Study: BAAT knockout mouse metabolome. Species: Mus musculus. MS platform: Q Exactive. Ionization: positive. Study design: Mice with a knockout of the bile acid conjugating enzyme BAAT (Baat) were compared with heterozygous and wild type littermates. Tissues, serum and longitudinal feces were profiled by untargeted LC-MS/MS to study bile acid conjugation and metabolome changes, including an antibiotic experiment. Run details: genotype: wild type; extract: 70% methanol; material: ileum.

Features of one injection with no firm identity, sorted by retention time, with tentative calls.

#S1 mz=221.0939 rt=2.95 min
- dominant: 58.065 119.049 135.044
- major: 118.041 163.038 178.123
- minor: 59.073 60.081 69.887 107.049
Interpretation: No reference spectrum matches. No formula scored well. Low-mass fragments fit 107.049 C7H7O+, 60.081 C3H10N+, 58.065 C3H8N+.

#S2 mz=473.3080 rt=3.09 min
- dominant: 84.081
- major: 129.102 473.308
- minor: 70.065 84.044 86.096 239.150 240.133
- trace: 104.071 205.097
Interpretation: Ion C21H41N6O6+, likely [M+H]+ of C21H40N6O6; structure open. Confidence 0.89.
Possible structures for C21H40N6O6 [M+H]+ (probability): CC(C)CC(N)C(=O)NC(CC(N)=O)C(=O)NC(CCCCN)C(=O)NC(C(=O)O)C(C)C (in silico) (0.08); CC(C)CC(NC(=O)C(CC(N)=O)NC(=O)C(N)CCCCN)C(=O)NC(C(=O)O)C(C)C (in silico) (0.03); not listed (0.89)
Peak assignments: 70.065: C4H8N+; 84.044: C4H6NO+; 84.081: C5H10N+; 86.096: C5H12N+; 104.071: C4H10NO2+; 129.102: C6H13N2O+; 205.097: C11H13N2O2+; 239.150: C11H19N4O2+; 240.133: C11H18N3O3+; 473.308: precursor

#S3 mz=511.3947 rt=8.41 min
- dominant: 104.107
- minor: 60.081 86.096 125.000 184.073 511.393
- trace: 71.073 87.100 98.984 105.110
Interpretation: A weak lead: PC O-18:0, C26H56NO6P, [M+H]+. The selected precursor is its M+1 isotope peak. Confidence 0.78.

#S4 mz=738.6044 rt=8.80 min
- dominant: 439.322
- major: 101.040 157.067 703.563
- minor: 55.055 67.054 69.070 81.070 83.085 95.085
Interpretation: Ion formula probably C47H80NO5+. This scan alone may not settle the call. Confidence 0.61.
Peak assignments: 55.055: C4H7+; 67.054: C5H7+; 69.070: C5H9+; 81.070: C6H9+; 83.085: C6H11+; 95.085: C7H11+; 439.322: C29H43O3+; 703.563: C47H75O4+
